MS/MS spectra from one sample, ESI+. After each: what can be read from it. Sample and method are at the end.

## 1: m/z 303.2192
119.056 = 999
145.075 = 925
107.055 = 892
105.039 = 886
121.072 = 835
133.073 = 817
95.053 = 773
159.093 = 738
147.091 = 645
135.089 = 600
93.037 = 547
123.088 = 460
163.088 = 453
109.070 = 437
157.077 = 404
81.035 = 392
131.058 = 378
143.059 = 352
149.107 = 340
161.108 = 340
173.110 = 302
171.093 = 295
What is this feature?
By mass alone: 149.107 C9H13N2+. It comes off at 3.3 min.

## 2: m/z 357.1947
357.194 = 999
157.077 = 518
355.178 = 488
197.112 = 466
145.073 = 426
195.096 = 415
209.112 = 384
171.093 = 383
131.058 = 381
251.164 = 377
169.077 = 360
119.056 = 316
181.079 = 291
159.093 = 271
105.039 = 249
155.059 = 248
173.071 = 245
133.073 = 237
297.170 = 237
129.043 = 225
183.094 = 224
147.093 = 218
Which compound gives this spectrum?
Not annotated. It comes off at 3.5 min.

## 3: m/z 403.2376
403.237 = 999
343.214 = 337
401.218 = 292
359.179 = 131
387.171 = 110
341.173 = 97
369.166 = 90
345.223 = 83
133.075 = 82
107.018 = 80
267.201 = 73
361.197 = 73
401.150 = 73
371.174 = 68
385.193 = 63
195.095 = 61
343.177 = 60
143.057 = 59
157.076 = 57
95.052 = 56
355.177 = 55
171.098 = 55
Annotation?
By mass alone: 157.076 C10H9N2+. It comes off at 3.5 min.

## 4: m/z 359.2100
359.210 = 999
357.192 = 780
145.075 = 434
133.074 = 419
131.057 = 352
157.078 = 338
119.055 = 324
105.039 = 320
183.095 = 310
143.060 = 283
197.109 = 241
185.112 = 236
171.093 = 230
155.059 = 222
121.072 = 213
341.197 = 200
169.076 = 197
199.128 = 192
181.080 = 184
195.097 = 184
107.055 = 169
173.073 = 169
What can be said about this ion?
Tentative composition C22H28N2NaO+. Another ion of the same compound would help confirm this. It comes off at 3.5 min.

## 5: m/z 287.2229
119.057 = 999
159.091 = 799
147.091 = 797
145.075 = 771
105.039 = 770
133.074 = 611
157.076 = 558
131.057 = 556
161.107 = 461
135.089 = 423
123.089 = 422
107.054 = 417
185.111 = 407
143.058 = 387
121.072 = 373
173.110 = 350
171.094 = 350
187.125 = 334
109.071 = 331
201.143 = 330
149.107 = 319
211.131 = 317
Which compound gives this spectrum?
By mass alone: 161.107 C10H13N2+, 157.076 C10H9N2+, 149.107 C9H13N2+. It comes off at 3.3 min.

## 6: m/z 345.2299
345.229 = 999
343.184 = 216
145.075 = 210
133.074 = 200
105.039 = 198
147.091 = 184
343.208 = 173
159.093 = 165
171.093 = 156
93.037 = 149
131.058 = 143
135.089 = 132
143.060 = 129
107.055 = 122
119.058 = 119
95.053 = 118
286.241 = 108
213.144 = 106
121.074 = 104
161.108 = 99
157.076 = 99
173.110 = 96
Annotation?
By mass alone: 161.108 C10H13N2+, 157.076 C10H9N2+, 143.060 C9H7N2+. It comes off at 3.3 min.

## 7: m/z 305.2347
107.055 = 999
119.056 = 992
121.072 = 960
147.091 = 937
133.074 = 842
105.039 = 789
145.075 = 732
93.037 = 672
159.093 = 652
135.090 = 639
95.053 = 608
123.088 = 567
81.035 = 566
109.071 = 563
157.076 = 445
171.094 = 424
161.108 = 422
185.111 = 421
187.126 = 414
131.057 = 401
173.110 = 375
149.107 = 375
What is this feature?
By mass alone: 161.108 C10H13N2+, 149.107 C9H13N2+. It comes off at 3.3 min.

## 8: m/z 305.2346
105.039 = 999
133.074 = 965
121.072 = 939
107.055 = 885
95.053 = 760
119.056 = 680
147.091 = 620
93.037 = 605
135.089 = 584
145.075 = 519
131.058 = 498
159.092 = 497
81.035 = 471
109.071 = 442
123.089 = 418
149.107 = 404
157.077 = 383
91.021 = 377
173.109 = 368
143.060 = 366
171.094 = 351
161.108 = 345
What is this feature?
By mass alone: 149.107 C9H13N2+. It comes off at 3.4 min.

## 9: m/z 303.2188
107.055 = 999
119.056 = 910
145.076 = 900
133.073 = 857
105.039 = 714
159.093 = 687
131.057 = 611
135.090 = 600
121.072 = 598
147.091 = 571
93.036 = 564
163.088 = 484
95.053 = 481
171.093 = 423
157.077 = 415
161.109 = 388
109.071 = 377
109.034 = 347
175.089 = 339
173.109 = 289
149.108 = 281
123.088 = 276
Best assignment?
By mass alone: 157.077 C10H9N2+, 145.076 C9H9N2+. It comes off at 3.5 min.

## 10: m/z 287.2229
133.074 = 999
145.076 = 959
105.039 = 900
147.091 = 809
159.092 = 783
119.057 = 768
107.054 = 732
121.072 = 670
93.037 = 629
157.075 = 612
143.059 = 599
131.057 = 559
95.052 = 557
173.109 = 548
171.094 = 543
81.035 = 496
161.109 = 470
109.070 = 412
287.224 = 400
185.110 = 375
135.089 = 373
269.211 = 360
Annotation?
By mass alone: 145.076 C9H9N2+. It comes off at 3.4 min.

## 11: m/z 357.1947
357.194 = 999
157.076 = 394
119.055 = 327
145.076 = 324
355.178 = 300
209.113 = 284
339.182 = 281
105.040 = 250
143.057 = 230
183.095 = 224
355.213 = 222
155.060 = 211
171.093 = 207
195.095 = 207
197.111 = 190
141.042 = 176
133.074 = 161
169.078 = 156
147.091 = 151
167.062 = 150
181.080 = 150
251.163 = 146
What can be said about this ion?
By mass alone: 157.076 C10H9N2+, 145.076 C9H9N2+. It comes off at 3.4 min.

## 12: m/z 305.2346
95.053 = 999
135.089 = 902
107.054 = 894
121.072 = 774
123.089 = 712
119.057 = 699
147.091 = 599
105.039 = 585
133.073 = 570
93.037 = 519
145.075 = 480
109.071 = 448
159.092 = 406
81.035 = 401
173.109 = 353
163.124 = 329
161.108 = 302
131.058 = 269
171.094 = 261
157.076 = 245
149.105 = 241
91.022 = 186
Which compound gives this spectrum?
By mass alone: 161.108 C10H13N2+, 145.075 C9H9N2+. It comes off at 3.5 min.

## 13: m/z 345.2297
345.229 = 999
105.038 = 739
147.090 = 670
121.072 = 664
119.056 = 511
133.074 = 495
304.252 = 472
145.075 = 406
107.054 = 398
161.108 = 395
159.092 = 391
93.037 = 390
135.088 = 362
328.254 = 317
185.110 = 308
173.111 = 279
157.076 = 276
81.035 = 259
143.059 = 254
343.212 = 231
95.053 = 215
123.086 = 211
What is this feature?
By mass alone: 161.108 C10H13N2+, 157.076 C10H9N2+. It comes off at 3.4 min.

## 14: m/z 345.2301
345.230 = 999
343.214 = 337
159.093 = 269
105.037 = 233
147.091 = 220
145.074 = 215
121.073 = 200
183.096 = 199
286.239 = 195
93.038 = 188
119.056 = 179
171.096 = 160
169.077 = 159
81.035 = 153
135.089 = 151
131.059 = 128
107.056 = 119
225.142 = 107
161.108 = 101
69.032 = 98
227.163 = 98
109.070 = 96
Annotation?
Not annotated. It comes off at 3.3 min.

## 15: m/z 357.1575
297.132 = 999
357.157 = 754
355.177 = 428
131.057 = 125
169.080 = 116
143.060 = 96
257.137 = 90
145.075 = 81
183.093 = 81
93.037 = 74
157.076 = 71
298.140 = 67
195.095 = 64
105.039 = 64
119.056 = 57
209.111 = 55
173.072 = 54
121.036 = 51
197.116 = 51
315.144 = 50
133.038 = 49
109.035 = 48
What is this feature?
By mass alone: 157.076 C10H9N2+, 143.060 C9H7N2+. It comes off at 3.3 min.

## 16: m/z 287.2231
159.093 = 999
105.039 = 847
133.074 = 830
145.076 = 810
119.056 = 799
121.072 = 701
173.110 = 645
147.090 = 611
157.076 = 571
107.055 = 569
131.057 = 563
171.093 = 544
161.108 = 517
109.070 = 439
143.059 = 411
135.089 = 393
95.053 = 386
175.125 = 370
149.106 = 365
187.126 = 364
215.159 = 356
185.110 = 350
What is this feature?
By mass alone: 157.076 C10H9N2+, 145.076 C9H9N2+. It comes off at 3.3 min.

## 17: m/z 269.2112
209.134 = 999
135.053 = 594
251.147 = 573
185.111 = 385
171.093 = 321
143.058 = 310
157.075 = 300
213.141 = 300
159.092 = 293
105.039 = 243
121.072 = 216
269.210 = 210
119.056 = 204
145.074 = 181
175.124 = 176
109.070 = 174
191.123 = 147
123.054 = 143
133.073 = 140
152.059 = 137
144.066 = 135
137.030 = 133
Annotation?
No annotation. It comes off at 3.4 min.

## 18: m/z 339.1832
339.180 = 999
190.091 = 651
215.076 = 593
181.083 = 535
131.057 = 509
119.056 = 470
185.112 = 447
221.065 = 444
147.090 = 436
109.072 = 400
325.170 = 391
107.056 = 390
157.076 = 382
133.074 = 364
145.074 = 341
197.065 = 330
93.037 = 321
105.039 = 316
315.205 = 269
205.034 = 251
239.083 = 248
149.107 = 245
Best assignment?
By mass alone: 157.076 C10H9N2+, 149.107 C9H13N2+. It comes off at 3.5 min.

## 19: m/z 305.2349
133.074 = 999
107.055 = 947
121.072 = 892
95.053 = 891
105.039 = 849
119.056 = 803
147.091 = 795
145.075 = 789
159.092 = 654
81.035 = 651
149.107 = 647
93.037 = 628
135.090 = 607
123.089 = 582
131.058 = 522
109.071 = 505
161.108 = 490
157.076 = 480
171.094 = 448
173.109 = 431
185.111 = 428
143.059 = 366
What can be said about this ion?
Unassigned. It comes off at 3.3 min.

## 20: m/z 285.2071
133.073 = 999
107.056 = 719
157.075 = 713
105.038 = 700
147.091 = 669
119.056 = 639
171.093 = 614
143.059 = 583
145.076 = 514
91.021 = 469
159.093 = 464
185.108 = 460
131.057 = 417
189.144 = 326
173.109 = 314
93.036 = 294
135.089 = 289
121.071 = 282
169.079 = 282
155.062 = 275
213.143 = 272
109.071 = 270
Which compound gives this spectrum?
By mass alone: 145.076 C9H9N2+. It comes off at 3.5 min.

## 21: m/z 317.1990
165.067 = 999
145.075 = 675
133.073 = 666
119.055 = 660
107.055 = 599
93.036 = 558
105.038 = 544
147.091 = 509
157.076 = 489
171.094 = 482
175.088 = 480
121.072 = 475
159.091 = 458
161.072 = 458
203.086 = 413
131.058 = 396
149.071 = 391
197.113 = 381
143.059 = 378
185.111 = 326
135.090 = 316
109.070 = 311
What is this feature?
By mass alone: 157.076 C10H9N2+. It comes off at 3.6 min.

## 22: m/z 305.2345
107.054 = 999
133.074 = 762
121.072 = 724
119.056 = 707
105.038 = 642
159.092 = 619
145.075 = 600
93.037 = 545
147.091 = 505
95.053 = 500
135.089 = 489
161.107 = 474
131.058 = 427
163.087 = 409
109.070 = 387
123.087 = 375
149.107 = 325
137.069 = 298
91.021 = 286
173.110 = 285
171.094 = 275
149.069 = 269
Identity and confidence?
By mass alone: 161.107 C10H13N2+, 149.107 C9H13N2+. It comes off at 3.4 min.

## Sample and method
Species: Sarcophyton glaucum
Mass spectrometer: maXis
Sample metadata: genotype: clade F; extract: dichloromethane-methanol (1:1); material: soft coral tissue, dried; latitude and longitude as deposited: 7.27 N, 134.53 E; method: C18 reverse phase, ESI positive, maXis
Title: Sarcophyton coral samples from Palau
